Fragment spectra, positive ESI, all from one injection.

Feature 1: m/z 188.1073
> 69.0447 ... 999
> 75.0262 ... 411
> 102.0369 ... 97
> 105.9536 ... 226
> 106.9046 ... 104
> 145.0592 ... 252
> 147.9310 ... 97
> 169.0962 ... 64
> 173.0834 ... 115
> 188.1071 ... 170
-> Unknown. Observed at 11.1 min.

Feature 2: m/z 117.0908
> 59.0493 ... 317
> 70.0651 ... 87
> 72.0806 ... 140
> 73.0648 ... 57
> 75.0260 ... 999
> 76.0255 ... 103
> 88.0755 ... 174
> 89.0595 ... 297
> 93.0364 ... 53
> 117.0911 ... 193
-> The ion is C6H13O2+. Another ion of the same compound would help confirm this. Some main peaks are unassigned, so the spectrum may be mixed. Observed at 11.1 min.

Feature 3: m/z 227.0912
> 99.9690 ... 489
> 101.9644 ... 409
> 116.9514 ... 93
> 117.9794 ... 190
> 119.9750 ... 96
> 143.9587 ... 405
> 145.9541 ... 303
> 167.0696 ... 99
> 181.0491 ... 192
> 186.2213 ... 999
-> Ion C11H15O5+, likely [M+H]+ of C11H14O5; structure open. Some main peaks are unassigned, so the spectrum may be mixed. Observed at 11.1 min.

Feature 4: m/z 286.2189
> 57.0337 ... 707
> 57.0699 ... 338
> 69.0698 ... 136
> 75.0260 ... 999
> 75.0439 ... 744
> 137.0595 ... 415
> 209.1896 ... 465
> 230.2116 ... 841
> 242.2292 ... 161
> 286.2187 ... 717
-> Precursor loses CO2 to 242.2292. Fragments with one fitting formula: 75.0439 C3H7O2+, 69.0698 C5H9+, 57.0699 C4H9+, 57.0337 C3H5O+. Observed at 11.1 min.

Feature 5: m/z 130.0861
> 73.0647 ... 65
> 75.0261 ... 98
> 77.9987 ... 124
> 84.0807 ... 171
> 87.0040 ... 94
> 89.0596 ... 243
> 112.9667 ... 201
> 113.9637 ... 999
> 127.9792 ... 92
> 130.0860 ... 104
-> Ion C6H12NO2+, likely [M+H]+ of C6H11NO2; structure open. Some main peaks are unassigned, so the spectrum may be mixed. Observed at 11.1 min.

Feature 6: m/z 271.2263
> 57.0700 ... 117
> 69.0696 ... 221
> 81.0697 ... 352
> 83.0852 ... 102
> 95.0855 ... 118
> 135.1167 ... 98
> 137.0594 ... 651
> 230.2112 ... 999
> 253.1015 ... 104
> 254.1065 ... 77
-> The ion is C16H31O3+. Observed at 11.1 min.

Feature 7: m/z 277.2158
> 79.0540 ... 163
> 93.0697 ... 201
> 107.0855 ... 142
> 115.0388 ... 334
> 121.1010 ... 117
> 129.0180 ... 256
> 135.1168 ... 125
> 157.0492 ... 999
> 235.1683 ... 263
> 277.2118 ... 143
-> The ion is C18H29O2+. Some main peaks are unassigned, so the spectrum may be mixed. Observed at 11.2 min.

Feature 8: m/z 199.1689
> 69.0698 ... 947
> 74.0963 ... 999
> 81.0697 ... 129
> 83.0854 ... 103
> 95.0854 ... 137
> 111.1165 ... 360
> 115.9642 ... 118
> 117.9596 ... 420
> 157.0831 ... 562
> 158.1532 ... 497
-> Ion C12H23O2+, likely [M+H]+ of C12H22O2; structure open. Some main peaks are unassigned, so the spectrum may be mixed. Observed at 11.2 min.

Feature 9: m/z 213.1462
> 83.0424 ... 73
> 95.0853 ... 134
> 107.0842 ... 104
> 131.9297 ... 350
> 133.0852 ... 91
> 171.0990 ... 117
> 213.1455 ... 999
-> Ion C10H22NaO3+, likely [M+Na]+ of C10H22O3; structure open. Class: Organooxygen compounds. Another ion of the same compound would help confirm this. Confidence 0.90. Observed at 11.2 min.
Peak formulas, by exact mass: 213.1455: C10H22NaO3+ precursor | 171.0990: C7H16NaO3+ loss of C3H6 | 133.0852: C6H13O3+ loss of C4H9Na | 95.0853: C7H11+

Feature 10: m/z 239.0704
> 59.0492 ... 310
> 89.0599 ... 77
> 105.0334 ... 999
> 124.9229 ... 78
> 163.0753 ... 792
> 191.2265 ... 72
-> The ion is C15H11O3+. Observed at 11.2 min.

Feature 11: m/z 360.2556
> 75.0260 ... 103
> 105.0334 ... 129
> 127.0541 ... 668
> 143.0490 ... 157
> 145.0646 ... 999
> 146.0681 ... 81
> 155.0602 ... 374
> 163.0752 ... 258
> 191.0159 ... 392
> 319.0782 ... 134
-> Ranked ion formulas (unconfirmed): C19H38NO3S+ 0.59. Top candidate: [M+H]+ of C19H37NO3S. Assuming C19H38NO3S+: peaks explained: 163.0752 C10H11O2+, 145.0646 C10H9O+, 127.0541 C10H7+, 105.0334 C7H5O+, 75.0260 C3H7S+. Observed at 11.2 min.

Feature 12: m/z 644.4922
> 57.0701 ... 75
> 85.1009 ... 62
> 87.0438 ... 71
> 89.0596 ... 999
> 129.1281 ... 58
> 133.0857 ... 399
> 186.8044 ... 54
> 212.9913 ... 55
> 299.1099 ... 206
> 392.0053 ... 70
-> Tentatively CCCCCCCCCCCCOCCOCCOCCOCCOCCOCCOCCOCCOCCOCCO or a related isomer (C32H66O11, [M+NH4]+). Confidence 0.66. Observed at 11.2 min.
Possible structures for C32H66O11 [M+NH4]+ (probability): 0.66 CCCCCCCCCCCCOCCOCCOCCOCCOCCOCCOCCOCCOCCOCCO | 0.34 something else
Peak formulas, by exact mass: 133.0857: C6H13O3+ | 129.1281: C8H17O+ | 89.0596: C4H9O2+ | 87.0438: C4H7O2+ | 85.1009: C6H13+ | 57.0701: C4H9+

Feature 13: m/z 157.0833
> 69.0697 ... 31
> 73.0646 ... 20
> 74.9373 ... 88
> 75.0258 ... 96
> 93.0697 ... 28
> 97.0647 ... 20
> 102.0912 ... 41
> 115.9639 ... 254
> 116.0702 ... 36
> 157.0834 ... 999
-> Fragments with one fitting formula: 116.0702 C5H10NO2+. Observed at 11.3 min.

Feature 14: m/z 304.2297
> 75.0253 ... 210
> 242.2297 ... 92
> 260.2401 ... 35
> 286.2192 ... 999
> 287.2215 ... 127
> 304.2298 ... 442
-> Precursor loses H2O to 286.2192. Ranked ion formulas (unconfirmed): C16H34NO2S+ 0.36. Observed at 11.3 min.

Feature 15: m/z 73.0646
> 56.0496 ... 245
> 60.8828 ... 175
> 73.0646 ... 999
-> The ion is C4H9O+. A better scan would help confirm this. Observed at 11.3 min.

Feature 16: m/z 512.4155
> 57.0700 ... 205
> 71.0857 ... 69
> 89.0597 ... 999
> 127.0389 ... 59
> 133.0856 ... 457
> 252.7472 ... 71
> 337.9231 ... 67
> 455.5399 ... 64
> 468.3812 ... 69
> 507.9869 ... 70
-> Likely Dodecylheptaglycol, CCCCCCCCCCCCOCCOCCOCCOCCOCCOCCOCCO or a close isomer (C26H54O8, [M+NH4]+). Class: Organooxygen compounds. Confidence 0.71. Observed at 11.3 min.
Possible structures for C26H54O8 [M+NH4]+ (probability): 0.71 Dodecylheptaglycol, CCCCCCCCCCCCOCCOCCOCCOCCOCCOCCOCCO | 0.29 something else
Peak formulas, by exact mass: 133.0856: C6H13O3+ | 127.0389: C6H7O3+ | 89.0597: C4H9O2+ | 71.0857: C5H11+ | 57.0700: C4H9+

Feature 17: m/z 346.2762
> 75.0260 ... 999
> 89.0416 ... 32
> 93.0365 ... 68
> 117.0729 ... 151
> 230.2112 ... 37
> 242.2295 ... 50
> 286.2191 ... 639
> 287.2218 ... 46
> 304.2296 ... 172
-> Precursor loses C3H6 to 304.2296. Ranked ion formulas (unconfirmed): C19H40NO2S+ 0.24. Observed at 11.3 min.

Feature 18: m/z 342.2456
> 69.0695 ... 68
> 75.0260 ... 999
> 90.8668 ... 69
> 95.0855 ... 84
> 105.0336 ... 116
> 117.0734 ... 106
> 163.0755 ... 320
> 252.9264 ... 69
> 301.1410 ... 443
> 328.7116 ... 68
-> Fragments with one fitting formula: 95.0855 C7H11+, 69.0695 C5H9+. Observed at 11.4 min.

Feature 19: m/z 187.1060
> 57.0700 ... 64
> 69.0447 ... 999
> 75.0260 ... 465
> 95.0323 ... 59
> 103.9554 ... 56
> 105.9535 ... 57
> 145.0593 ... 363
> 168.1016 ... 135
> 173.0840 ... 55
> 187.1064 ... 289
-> Precursor loses C3H6 to 145.0593. Fragments with one fitting formula: 145.0593 C5H9N2O3+, 69.0447 C3H5N2+, 57.0700 C4H9+. Observed at 11.4 min.

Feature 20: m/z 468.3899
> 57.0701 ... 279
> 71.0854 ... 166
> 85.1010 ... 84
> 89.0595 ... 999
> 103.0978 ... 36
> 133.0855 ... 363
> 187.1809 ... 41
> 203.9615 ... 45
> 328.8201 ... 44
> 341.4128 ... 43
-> Tentatively Hexaethylene glycol monododecyl ether, CCCCCCCCCCCCOCCOCCOCCOCCOCCOCCO or a related isomer (C24H50O7, [M+NH4]+). Class: Organooxygen compounds. Confidence 0.59. Observed at 11.4 min.
Possible structures for C24H50O7 [M+NH4]+ (probability): 0.59 Hexaethylene glycol monododecyl ether, CCCCCCCCCCCCOCCOCCOCCOCCOCCOCCO | 0.41 something else
Peak formulas, by exact mass: 85.1010: C6H13+ | 71.0854: C5H11+ | 57.0701: C4H9+

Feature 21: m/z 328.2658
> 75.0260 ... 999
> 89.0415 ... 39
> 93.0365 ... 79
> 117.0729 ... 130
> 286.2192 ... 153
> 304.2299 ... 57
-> Precursor loses C3H6 to 286.2192. Ranked ion formulas (unconfirmed): C19H38NOS+ 0.45. Observed at 11.4 min.

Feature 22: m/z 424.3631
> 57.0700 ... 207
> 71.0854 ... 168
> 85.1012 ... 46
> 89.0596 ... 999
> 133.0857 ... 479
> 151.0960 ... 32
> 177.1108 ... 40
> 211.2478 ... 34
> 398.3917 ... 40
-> Tentatively Laureth-5, CCCCCCCCCCCCOCCOCCOCCOCCOCCO or a related isomer (C22H46O6, [M+NH4]+). Confidence 0.67. Observed at 11.4 min.
Possible structures for C22H46O6 [M+NH4]+ (probability): 0.67 Laureth-5, CCCCCCCCCCCCOCCOCCOCCOCCOCCO | 0.07 CCCCCC(C)CCCCCOCCOCCOCCOCCOCCO | 0.06 CCCCCCCCC(C)CCOCCOCCOCCOCCOCCO | 0.03 CCCCCCC(C)CCCCOCCOCCOCCOCCOCCO | 0.17 something else
Peak formulas, by exact mass: 85.1012: C6H13+ | 71.0854: C5H11+ | 57.0700: C4H9+

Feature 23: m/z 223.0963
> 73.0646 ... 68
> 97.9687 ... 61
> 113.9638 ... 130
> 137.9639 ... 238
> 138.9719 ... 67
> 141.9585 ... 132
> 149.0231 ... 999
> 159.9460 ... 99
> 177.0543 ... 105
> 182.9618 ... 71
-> Tentatively Diethyl phthalate, CCOC(=O)c1ccccc1C(=O)OCC (C12H14O4, [M+H]+). Confidence 0.62. Observed at 11.4 min.
Possible structures for C12H14O4 [M+H]+ (probability): 0.62 Diethyl phthalate, CCOC(=O)c1ccccc1C(=O)OCC | 0.38 something else
Peak formulas, by exact mass: 177.0543: C10H9O3+ loss of C2H6O | 149.0231: C8H5O3+ loss of C4H10O | 73.0646: C4H9O+

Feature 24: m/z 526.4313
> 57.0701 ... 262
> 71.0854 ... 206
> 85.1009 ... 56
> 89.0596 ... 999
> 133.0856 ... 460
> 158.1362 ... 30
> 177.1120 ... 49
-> Tentatively CCCCCCCCCCCCCOCCOCCOCCOCCOCCOCCOCCO or a related isomer (C27H56O8, [M+NH4]+). Confidence 0.70. Observed at 11.5 min.
Possible structures for C27H56O8 [M+NH4]+ (probability): 0.70 CCCCCCCCCCCCCOCCOCCOCCOCCOCCOCCOCCO | 0.04 CC(C)CCCCCCCCCCOCCOCCOCCOCCOCCOCCOCCO | 0.26 something else
Peak formulas, by exact mass: 85.1009: C6H13+ | 71.0854: C5H11+ | 57.0701: C4H9+

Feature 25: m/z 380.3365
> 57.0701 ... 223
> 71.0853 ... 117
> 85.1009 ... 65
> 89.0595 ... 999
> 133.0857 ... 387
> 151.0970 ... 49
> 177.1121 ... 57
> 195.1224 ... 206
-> Likely 3,6,9,12-Tetraoxatetracosan-1-ol, CCCCCCCCCCCCOCCOCCOCCOCCO or a close isomer (C20H42O5, [M+NH4]+). Class: Organooxygen compounds. Confidence 0.81. Observed at 11.5 min.
Possible structures for C20H42O5 [M+NH4]+ (probability): 0.81 3,6,9,12-Tetraoxatetracosan-1-ol, CCCCCCCCCCCCOCCOCCOCCOCCO | 0.05 2-[2-[2-[2-(5-methylundecoxy)ethoxy]ethoxy]ethoxy]ethanol, CCCCCCC(C)CCCCOCCOCCOCCOCCO | 0.14 something else
Peak formulas, by exact mass: 195.1224: C8H19O5+ | 151.0970: C6H15O4+ | 85.1009: C6H13+ | 71.0853: C5H11+ | 57.0701: C4H9+

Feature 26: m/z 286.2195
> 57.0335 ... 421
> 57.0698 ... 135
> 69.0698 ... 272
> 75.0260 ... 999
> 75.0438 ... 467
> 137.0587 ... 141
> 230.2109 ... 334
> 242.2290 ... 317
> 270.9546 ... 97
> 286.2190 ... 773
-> Precursor loses CO2 to 242.2290. Fragments with one fitting formula: 75.0438 C3H7O2+, 69.0698 C5H9+, 57.0698 C4H9+, 57.0335 C3H5O+. Observed at 11.5 min.

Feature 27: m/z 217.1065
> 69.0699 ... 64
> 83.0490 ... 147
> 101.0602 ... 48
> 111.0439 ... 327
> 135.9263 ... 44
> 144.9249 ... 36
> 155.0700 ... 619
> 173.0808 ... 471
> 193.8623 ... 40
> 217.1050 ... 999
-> Tentatively Lactone G (AA-DEG), O=C1CCCCC(=O)OCCOCCO1 or a related isomer (C10H16O5, [M+H]+). Confidence 0.66. Observed at 11.5 min.
Possible structures (probability): 0.46 Lactone G (AA-DEG), O=C1CCCCC(=O)OCCOCCO1 as [M+H]+ | 0.07 bis(2-hydroxyethyl) hexanedioate, O=C(CCCCC(=O)OCCO)OCCO as [M+H-H2O]+ | 0.06 6-[2-(2-hydroxyethoxy)ethoxy]-6-oxohexanoic acid, O=C(O)CCCCC(=O)OCCOCCO as [M+H-H2O]+ | 0.41 something else
Peak formulas, by exact mass: 217.1050: C10H17O5+ precursor | 173.0808: C8H13O4+ loss of C2H4O | 155.0700: C8H11O3+ loss of C2H6O2 | 111.0439: C6H7O2+ | 101.0602: C5H9O2+ | 83.0490: C5H7O+ | 69.0699: C5H9+

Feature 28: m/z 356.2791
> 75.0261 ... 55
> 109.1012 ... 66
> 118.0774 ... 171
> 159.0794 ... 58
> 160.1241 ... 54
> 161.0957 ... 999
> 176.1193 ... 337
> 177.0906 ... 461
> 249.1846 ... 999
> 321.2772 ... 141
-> Ion formula probably C20H38NO4+. Confidence 0.78. Observed at 11.5 min.
Peak formulas, by exact mass: 177.0906: C11H13O2+ | 176.1193: C12H16O+• | 161.0957: C11H13O+ | 159.0794: C11H11O+ | 118.0774: C9H10+• | 109.1012: C8H13+

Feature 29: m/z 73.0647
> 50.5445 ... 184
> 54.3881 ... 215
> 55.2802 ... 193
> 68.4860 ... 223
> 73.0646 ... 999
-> Ion formula probably C4H9O+. A better scan would help confirm this. Observed at 11.5 min.

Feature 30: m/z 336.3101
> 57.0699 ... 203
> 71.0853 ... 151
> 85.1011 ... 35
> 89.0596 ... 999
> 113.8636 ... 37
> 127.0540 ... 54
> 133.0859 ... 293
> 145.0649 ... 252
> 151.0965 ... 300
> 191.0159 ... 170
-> Likely Triethylene Glycol Monododecyl Ether, CCCCCCCCCCCCOCCOCCOCCO or a close isomer (C18H38O4, [M+NH4]+). Confidence 0.75. Observed at 11.5 min.
Possible structures for C18H38O4 [M+NH4]+ (probability): 0.75 Triethylene Glycol Monododecyl Ether, CCCCCCCCCCCCOCCOCCOCCO | 0.03 2-[2-[2-(10-methylundecoxy)ethoxy]ethoxy]ethanol, CC(C)CCCCCCCCCOCCOCCOCCO | 0.22 something else
Peak formulas, by exact mass: 151.0965: C6H15O4+ | 71.0853: C5H11+ | 57.0699: C4H9+

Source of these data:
The study covers: Aspergillaceae sp., Meruliaceae sp.
Acquired on: Q Exactive Plus
Preparation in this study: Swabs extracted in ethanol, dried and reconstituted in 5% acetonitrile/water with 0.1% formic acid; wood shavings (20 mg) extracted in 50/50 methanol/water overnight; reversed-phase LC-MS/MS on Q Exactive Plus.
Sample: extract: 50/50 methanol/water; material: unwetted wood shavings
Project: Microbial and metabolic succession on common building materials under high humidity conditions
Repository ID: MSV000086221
